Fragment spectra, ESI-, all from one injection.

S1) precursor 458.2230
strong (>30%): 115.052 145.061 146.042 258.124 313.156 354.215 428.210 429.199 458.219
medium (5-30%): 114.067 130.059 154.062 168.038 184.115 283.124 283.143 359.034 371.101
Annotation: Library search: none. Tentative formulas, best first: C23H32N5O3S- (score 0.08, explains 92%). Mass differences fit CH2O to 428.210. By mass alone: 145.061 C5H9N2O3-. Retention 6.7 min.

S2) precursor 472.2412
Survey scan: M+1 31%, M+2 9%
strong (>30%): 145.061 428.207 [C19H30N3O8- (CH4N2 lost)] 472.239 [C20H34N5O8- (precursor)]
medium (5-30%): 114.055 [C5H8NO2-] 115.049 127.047 128.038 145.099 [C6H13N2O2-] 146.047 167.083 [C8H11N2O2-] 239.146 [C17H19O-] 242.146 [C6H20N5O5-] 283.141 312.197 313.146 354.215 398.206 [C17H28N5O6- (C3H6O2 lost)] 442.227 [C19H32N5O7- (CH2O lost)]
Annotation: Ion formula probably C20H34N5O8-. The call may need more than this one scan. Retention 6.7 min.

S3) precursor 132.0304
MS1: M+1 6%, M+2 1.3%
strong (>30%): 71.013 [C3H3O2- (CH3NO2 lost)] 72.012 88.040 [C3H6NO2- (CO2 lost)]
medium (5-30%): 41.999 [CNO- (C3H6O3 lost)] 59.015 [C2H3O2- (C2H3NO2 lost)]
Annotation: Ion formula C4H6NO4-; adduct and structure open. Likely class: Carboxylic acids and derivatives. This scan alone may not settle the call. Retention 6.8 min.

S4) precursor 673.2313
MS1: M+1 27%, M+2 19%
strong (>30%): 290.086 [C11H16NO8-] 673.227 [C25H41N2O19- (precursor)]
medium (5-30%): 87.005 170.045 [C7H8NO4-] 572.165 [C24H30NO15- (CH11NO4 lost)]
weak (<5%): 168.026 408.149 [C16H26NO11-] 512.177 [C23H30NO12- (C2H11NO7 lost)] 572.175 655.203
Annotation: Tentatively 3'-SLN, CC(=O)NC1C(O)OC(CO)C(OC2OC(CO)C(O)C(OC3(C(=O)O)CC(O)C(NC(C)=O)C(C(O)C(O)CO)O3)C2O)C1O or a related isomer (C25H42N2O19, [M-H]-). Retention 6.8 min.
Ranked candidates for C25H42N2O19 [M-H]-: Adgggg, CC(=O)NC1C(O)CC(OC2C(O)C(CO)OC(OC3C(O)C(CO)OC(O)C3NC(C)=O)C2O)(C(=O)O)OC1C(O)C(O)CO 0.30 | 3'-SLN, CC(=O)NC1C(O)OC(CO)C(OC2OC(CO)C(O)C(OC3(C(=O)O)CC(O)C(NC(C)=O)C(C(O)C(O)CO)O3)C2O)C1O 0.06 | not listed 0.64

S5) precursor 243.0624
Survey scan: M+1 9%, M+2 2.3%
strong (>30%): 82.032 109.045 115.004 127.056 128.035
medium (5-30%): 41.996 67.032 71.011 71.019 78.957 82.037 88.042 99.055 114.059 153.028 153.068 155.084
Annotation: Ion formula probably C9H11N2O6-. This scan alone may not settle the call. Much of the strong signal is not assigned to this ion. Retention 6.8 min.

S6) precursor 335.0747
strong (>30%): 78.960 [O3P-] 152.995 [C3H6O5P- (C6H14O6 lost)] 171.005 [C3H8O6P- (C6H12O5 lost)]
medium (5-30%): 243.034 335.072 [C9H20O11P- (precursor)]
weak (<5%): 62.962 82.030 96.961 96.970 109.042 115.007 127.050 128.029 129.015 147.025 173.019 261.033 261.054
Annotation: Ion C9H20O11P-, likely [M-H]- of C9H21O11P; structure open. Retention 6.8 min.
Ranked candidates for C9H21O11P [M-H]-: O=P(O)(OCC(O)CO)OCC(O)C(O)C(O)C(O)CO (in silico) 0.16 | not listed 0.84

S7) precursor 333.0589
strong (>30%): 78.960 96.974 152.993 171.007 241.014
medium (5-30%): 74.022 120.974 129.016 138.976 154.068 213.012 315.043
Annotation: Ion formula C9H18O11P-; adduct and structure open. This scan alone may not settle the call. Much of the strong signal is not assigned to this ion. Retention 6.8 min.

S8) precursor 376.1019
strong (>30%): 171.005 [C3H8O6P-] 182.020 256.061 [C7H15NO7P- (C4H8O4 lost)]
medium (5-30%): 74.024 [C2H4NO2-] 78.962 96.970 [H2O4P-] 127.050 128.038 153.002 154.059 214.051 238.120 256.040 [C10H11NO5P- (CH12O6 lost)]
Annotation: Ion C11H23NO11P-, likely [M-H]- of C11H24NO11P; structure open. This scan alone may not settle the call. Retention 6.8 min.
Ranked candidates for C11H24NO11P [M-H]-: NCCOP(=O)(O)OCC(CO)OC1OC(CO)C(O)C(O)C1O (in silico) 0.08 | NCCOP(=O)(O)OCC(O)COC1OC(CO)C(O)C(O)C1O (in silico) 0.04 | venerose, NCCOP(=O)(O)OC1C(CO)OC(OCC(O)CO)C(O)C1O 0.04 | not listed 0.84

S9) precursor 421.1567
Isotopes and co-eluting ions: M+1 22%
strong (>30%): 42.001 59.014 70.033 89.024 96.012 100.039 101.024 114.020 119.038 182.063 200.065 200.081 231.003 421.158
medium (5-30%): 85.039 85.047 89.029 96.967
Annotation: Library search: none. Formula: undetermined. By mass alone: 114.020 C4H4NO3-, 89.024 C3H5O3-, 85.039 C3H5N2O-, 59.014 C2H3O2-. Retention 6.8 min.

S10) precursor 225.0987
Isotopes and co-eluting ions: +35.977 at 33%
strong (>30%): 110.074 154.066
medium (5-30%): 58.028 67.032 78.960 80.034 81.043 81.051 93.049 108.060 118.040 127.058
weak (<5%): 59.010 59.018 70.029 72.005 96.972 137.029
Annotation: Likely Carnosine, NCCC(=O)NC(Cc1cnc[nH]1)C(=O)O (C9H14N4O3, [M-H]-). Retention 6.8 min.

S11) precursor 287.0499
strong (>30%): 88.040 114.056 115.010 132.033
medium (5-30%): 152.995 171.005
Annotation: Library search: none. Formula: undetermined. By mass alone: 114.056 C5H8NO2-, 88.040 C3H6NO2-. Retention 6.8 min.

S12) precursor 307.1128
strong (>30%): 59.016 71.017 86.026 [C3H4NO2-] 88.039 [C3H6NO2-] 89.027 100.042 [C4H6NO2-] 101.025 [C4H5O3-] 101.073 [C4H9N2O-] 115.004 [C4H3O4- (C7H16N2O4 lost)] 115.013 115.052 [C4H7N2O2- (C7H12O6 lost)] 119.038 127.053 [C5H7N2O2- (C6H12O6 lost)] 141.069 145.066 [C10H9O- (CH10N2O7 lost)] 168.081 169.057 186.088
Annotation: Ion C11H19N2O8-, likely [M-H]- of C11H20N2O8; structure open. This scan alone may not settle the call. Retention 6.8 min.
Ranked candidates: Tn Antigen, CC(=O)NC1C(OCC(N)C(=O)O)OC(CO)C(O)C1O as [M-H]- 0.14 | CC(=O)NC1C(O)OC(CO)C(NC(C)=O)C1O as [M+HCOO]- 0.05 | not listed 0.81

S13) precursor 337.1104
strong (>30%): 61.990 78.958 128.037 [C5H6NO3-] 132.030 154.057 171.005 182.039 [C7H8N3OS- (C6H9N3O2 lost)]
medium (5-30%): 88.039 95.026 [C4H3N2O-] 102.055 129.018 134.051 142.050 [C6H8NO3- (C7H9N5S lost)] 145.098 [C6H13N2O2- (C7H4N4OS lost)] 146.040 [C4H8N3OS- (C9H9N3O2 lost)] 165.049 [C8H9N2S- (C5H8N4O3 lost)] 198.948 215.146
Annotation: Ion formula probably C13H17N6O3S-. This ion alone may not settle the call. Retention 6.8 min.

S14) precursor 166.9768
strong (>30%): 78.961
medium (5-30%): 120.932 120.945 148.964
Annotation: Likely inorganic or metal-containing ion. Retention 6.8 min.

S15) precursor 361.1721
strong (>30%): 215.150 [C9H19N4O2- (C5H6O5 lost)] 301.151 [C12H21N4O5- (C2H4O2 lost)]
medium (5-30%): 58.028 72.012 96.968 111.054 114.019 [C4H4NO3-] 126.019 [C5H4NO3-] 126.030 [C4H4N3O2-] 129.069 [C10H9-] 145.103 [C11H13-] 154.055 155.046 [C6H7N2O3-] 158.130 [C7H16N3O-] 202.117 [C8H16N3O3- (C6H9NO4 lost)] 202.129 257.166 331.167
Annotation: Ion formula probably C14H25N4O7-. Retention 6.8 min.

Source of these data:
Source: Homo sapiens
Instrument: ABI Sciex 6600 TripleTOF
Preparation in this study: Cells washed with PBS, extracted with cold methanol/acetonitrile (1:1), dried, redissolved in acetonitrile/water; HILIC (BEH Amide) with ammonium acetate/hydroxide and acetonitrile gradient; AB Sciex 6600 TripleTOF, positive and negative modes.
Material: Cultured cells
Genotype: circLARP2 knockout
Strain: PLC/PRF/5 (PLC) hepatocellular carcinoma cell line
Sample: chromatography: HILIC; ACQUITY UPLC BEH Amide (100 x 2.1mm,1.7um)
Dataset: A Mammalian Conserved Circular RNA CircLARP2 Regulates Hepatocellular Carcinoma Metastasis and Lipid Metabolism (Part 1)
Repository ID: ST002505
